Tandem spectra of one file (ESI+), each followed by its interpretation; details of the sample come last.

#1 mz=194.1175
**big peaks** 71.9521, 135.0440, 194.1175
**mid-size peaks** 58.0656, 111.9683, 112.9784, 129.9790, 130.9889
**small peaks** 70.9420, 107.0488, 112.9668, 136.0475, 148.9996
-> C11H16NO2+; most likely C11H16NO2 as [M]+. No structure assigned. Observed at 4.2 min.
Possible structures for C11H16NO2 [M]+ (probability): (4-carboxyphenyl)methyl-trimethylazanium, C[N+](C)(C)Cc1ccc(C(=O)O)cc1, p=0.48; (3-carboxyphenyl)methyl-trimethylazanium, C[N+](C)(C)Cc1cccc(C(=O)O)c1, p=0.03; something else, p=0.49
Peak formulas, by exact mass: m/z 58.0656 C3H8N+; m/z 107.0488 C7H7O+ loss of C4H9NO; m/z 135.0440 C8H7O2+ loss of C3H9N; m/z 194.1175 precursor

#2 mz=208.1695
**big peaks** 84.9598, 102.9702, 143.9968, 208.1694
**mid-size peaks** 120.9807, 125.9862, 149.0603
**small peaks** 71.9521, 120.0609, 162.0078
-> Best ion formula, uncertain: C13H22NO+. This scan alone may not settle the call. Much of the strong signal is not assigned to this ion. Observed at 4.2 min.

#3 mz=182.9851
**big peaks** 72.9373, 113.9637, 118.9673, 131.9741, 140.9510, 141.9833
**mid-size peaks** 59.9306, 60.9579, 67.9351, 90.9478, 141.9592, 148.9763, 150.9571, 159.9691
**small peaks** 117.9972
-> Likely inorganic or metal-containing ion. Observed at 4.1 min.

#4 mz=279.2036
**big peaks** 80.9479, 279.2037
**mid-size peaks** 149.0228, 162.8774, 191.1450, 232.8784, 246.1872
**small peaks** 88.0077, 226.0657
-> Best ion formula, uncertain: C14H28N2NaO2+. Another ion of the same compound would help confirm this. Observed at 4.1 min.

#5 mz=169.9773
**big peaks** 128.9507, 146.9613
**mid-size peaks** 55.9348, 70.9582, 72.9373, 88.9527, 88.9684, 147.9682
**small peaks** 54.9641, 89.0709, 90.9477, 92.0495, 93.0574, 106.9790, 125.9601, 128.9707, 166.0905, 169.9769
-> Likely inorganic or metal-containing ion. Observed at 4.1 min.

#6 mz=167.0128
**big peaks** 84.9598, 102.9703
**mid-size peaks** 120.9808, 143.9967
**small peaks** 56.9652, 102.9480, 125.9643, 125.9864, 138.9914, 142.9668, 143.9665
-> Likely inorganic or metal-containing ion. Observed at 4.2 min.

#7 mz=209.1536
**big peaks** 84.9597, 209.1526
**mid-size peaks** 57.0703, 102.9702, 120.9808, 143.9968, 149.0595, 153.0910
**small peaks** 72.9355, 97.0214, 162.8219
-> Best ion formula, uncertain: C13H21O2+. This scan alone may not settle the call. Observed at 4.2 min.

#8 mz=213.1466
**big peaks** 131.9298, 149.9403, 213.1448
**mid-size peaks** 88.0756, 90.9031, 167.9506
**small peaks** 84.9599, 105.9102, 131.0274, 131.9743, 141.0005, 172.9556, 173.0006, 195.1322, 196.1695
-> Likely inorganic or metal-containing ion. Observed at 4.0 min.

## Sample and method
Source: Homo sapiens
Acquired on: Q Exactive
Method: C18 positive mode Q Exactive
Sampling clock time: 8:05
Clinical group: healthy baseline
Extract: methanol-water (4:1)
Material: blood plasma
Time: Visit2
Project: ONR Primary - Human-Plasma
